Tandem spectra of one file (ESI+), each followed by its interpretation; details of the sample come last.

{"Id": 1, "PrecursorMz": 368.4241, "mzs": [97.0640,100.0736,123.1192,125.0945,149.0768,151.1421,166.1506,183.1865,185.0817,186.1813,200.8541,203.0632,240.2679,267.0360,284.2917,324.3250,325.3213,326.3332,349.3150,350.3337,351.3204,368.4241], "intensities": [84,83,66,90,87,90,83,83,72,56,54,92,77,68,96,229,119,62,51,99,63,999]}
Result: Tentative composition C25H54N+. A better scan would help confirm this. Retention time: 10.4 min.

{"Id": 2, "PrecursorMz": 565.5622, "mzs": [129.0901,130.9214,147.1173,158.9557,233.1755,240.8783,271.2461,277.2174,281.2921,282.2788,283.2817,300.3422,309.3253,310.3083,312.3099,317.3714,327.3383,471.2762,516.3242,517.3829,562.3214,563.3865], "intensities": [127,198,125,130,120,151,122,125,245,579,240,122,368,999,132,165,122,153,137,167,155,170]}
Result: Tentative composition C36H73N2O2+. A better scan would help confirm this. Much of the strong signal is not assigned to this ion. Retention time: 10.6 min.

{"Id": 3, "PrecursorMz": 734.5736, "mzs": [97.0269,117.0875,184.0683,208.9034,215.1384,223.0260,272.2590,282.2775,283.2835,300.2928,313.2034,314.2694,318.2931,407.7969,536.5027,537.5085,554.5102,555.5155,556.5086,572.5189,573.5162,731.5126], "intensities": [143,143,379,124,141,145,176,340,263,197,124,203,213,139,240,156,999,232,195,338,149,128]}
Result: Tentative composition C40H80NO10+. Retention time: 10.2 min.

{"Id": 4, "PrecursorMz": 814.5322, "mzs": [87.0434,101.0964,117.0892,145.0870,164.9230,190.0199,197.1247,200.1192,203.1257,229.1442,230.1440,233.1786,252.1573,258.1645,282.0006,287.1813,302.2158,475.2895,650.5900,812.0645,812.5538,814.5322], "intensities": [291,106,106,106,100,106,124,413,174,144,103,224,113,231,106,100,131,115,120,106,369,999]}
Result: Low-mass fragments fit 101.0964 C6H13O+, 87.0434 C4H7O2+. Retention time: 10.9 min.

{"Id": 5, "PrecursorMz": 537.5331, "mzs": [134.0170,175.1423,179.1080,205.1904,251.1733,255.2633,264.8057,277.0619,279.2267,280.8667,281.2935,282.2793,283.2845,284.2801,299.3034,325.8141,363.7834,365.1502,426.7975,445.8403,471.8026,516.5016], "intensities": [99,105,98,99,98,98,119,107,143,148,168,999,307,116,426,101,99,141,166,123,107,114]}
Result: Tentative composition C34H69N2O2+. Retention time: 10.6 min.

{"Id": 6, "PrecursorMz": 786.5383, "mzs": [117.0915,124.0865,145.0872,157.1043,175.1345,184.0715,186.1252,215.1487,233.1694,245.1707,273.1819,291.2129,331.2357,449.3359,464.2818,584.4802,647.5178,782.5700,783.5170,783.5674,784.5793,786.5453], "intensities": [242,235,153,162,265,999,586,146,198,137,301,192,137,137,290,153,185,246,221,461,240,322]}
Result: Low-mass fragments fit 124.0865 C6H10N3+, 117.0915 C6H13O2+. Retention time: 10.1 min.

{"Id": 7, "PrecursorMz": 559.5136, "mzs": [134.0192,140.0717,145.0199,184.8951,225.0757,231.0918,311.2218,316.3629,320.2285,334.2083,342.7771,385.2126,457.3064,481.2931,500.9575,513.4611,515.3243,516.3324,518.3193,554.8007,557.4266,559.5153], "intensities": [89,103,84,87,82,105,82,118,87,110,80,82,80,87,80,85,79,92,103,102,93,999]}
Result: Tentative composition C34H68N2NaO2+. Another ion of the same compound would help confirm this. Retention time: 10.6 min.

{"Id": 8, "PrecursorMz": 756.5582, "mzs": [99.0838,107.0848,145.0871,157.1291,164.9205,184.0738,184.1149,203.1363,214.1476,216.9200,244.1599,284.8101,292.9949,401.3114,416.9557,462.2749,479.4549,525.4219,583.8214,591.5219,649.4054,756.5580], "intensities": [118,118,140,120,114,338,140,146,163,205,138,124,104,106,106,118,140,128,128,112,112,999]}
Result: Tentative composition C42H79NO8P+. A better scan would help confirm this. Retention time: 10.2 min.

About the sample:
Species: Mus musculus
Mass spectrometer: maXis
Method: extraction ethanol-water (9:1); C18 positive ESI
Health: healthy
Genotype: germ free
Extract: ethanol-water (9:1)
Sex: female
Dataset: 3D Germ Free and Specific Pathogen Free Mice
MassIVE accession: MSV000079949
